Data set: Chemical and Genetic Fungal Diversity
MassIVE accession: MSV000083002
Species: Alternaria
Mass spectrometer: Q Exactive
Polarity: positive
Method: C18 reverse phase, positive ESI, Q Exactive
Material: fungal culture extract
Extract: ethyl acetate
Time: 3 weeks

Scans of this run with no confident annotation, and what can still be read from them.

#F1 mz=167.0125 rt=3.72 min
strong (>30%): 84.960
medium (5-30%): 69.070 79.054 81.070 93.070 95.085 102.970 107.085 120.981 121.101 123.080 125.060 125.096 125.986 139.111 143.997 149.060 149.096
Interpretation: Likely inorganic or metal-containing ion. This scan alone may not settle the call.

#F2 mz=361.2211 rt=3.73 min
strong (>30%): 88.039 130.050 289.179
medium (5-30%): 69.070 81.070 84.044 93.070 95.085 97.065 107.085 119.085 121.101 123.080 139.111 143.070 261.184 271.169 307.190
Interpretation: Tentative composition C18H33O7+. Another ion of the same compound would help confirm this. Some main peaks are unassigned, so the spectrum may be mixed.

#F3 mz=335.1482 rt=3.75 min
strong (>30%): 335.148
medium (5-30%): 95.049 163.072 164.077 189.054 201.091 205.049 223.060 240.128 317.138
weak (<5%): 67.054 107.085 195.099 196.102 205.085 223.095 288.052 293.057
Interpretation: Tentative composition C18H23O6+.
Peak assignments: 335.148 C18H23O6+ precursor; 317.138 C18H21O5+; 223.060 C11H11O5+; 205.085 C12H13O3+; 205.049 C11H9O4+; 201.091 C13H13O2+; 189.054 C11H9O3+; 107.085 C8H11+; 95.049 C6H7O+; 67.054 C5H7+

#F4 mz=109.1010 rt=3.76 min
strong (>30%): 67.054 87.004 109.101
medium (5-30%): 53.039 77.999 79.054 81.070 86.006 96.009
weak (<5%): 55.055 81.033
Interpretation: Composition C8H13+; not identified further.

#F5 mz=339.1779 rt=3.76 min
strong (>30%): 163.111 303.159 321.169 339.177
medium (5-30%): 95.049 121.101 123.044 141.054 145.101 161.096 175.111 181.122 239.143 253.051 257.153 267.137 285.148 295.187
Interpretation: Precursor loses CO2 to 295.187. Small ions: 163.111 C11H15O+, 145.101 C11H13+, 141.054 C7H9O3+, 123.044 C7H7O2+, 95.049 C6H7O+.

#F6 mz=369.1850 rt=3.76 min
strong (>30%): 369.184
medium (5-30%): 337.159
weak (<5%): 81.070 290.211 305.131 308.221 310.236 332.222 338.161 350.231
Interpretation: [M+Na]+ of C13H26N6O5; best candidate, uncertain: COCNc1nc(N(COC)COC)nc(N(COC)COC)n1. Another ion of the same compound would help confirm this.
Peak assignments: 369.184 C13H26N6NaO5+ precursor; 337.159 C12H22N6NaO4+

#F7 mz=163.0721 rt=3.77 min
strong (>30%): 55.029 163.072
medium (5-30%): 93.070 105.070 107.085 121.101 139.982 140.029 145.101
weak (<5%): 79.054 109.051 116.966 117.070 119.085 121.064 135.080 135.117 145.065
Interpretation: Small ions: 121.064 C8H9O+, 109.051 C4H5N4+, 107.085 C8H11+, 93.070 C7H9+, 79.054 C6H7+, 55.029 C2H3N2+.

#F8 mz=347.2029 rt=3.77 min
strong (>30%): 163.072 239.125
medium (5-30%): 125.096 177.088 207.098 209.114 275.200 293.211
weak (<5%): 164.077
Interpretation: [M+H]+ of C13H26N6O5; best candidate, uncertain: COCNc1nc(N(COC)COC)nc(N(COC)COC)n1.
Peak assignments: 177.088 C7H9N6+; 163.072 C6H7N6+; 125.096 C8H13O+
Ranked candidates for C13H26N6O5 [M+H]+: COCNc1nc(N(COC)COC)nc(N(COC)COC)n1 0.68; not listed 0.32

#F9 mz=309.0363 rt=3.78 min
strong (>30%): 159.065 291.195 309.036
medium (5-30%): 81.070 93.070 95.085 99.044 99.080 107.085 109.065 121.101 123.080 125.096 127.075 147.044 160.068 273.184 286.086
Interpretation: Composition C15H10NaO6+; not identified further. Another ion of the same compound would help confirm this.

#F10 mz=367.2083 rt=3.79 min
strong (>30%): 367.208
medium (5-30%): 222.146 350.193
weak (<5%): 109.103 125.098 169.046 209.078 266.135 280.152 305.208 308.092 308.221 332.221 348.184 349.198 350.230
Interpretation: Tentative composition C18H32NaO6+.
Peak assignments: 367.208 C18H32NaO6+ precursor; 349.198 C18H30NaO5+; 305.208 C17H30NaO3+; 209.078 C9H14NaO4+; 169.046 C6H10NaO4+

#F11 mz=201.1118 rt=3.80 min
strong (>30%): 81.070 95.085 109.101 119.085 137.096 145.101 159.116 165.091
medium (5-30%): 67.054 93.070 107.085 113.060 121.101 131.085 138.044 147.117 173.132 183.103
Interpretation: C10H17O4+; most likely C10H16O4 as [M+H]+. No structure assigned.
Peak assignments: 165.091 C10H13O2+; 137.096 C9H13O+; 119.085 C9H11+; 113.060 C6H9O2+; 109.101 C8H13+; 107.085 C8H11+; 95.085 C7H11+; 93.070 C7H9+; 81.070 C6H9+; 67.054 C5H7+

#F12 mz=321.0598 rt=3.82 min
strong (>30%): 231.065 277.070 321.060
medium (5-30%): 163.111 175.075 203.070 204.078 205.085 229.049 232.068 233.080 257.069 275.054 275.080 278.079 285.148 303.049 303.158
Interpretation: Tentatively alternarian acid, COc1cc(O)c(C(=O)O)c(-c2c(C)cc(C(=O)O)oc2=O)c1 or a related isomer (C15H12O8, [M+H]+).
Peak assignments: 321.060 C15H13O8+ precursor; 303.049 C15H11O7+; 277.070 C14H13O6+; 275.054 C14H11O6+; 233.080 C13H13O4+; 231.065 C13H11O4+; 229.049 C13H9O4+; 205.085 C12H13O3+; 204.078 C12H12O3+•; 203.070 C12H11O3+; 175.075 C11H11O2+
Ranked candidates for C15H12O8 [M+H]+: alternarian acid, COc1cc(O)c(C(=O)O)c(-c2c(C)cc(C(=O)O)oc2=O)c1 0.10; Alternatain B, COc1cc(O)c(C(=O)O)c(-c2cc(=O)oc(C(=O)O)c2C)c1 0.05; not listed 0.85

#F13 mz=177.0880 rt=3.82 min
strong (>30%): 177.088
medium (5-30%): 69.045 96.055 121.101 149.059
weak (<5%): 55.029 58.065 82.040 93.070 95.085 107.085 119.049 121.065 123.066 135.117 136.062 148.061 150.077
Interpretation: Composition C9H14NaO2+; not identified further. Another ion of the same compound would help confirm this.

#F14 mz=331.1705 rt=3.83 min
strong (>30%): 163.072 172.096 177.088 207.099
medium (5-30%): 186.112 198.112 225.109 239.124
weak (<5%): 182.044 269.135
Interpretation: Tentative composition C12H23N6O5+.
Peak assignments: 239.124 C9H15N6O2+; 225.109 C8H13N6O2+; 186.112 C9H16NO3+; 177.088 C7H9N6+; 172.096 C8H14NO3+; 163.072 C6H7N6+
Ranked candidates: COCN(COC)c1nc(NC=O)nc(N(COC)COC)n1 as [M+H]+ 0.08; COCN(CO)c1nc(N(CO)COC)nc(N(CO)COC)n1 as [M+H-H2O]+ 0.06; COCN(CO)c1nc(N(CO)CO)nc(N(COC)COC)n1 as [M+H-H2O]+ 0.03; not listed 0.83

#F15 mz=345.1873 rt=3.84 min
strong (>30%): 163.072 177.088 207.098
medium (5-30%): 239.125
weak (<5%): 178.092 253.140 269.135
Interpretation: Tentative composition C15H30NaO7+. Another ion of the same compound would help confirm this.
Peak assignments: 269.135 C12H22NaO5+; 239.125 C11H20NaO4+
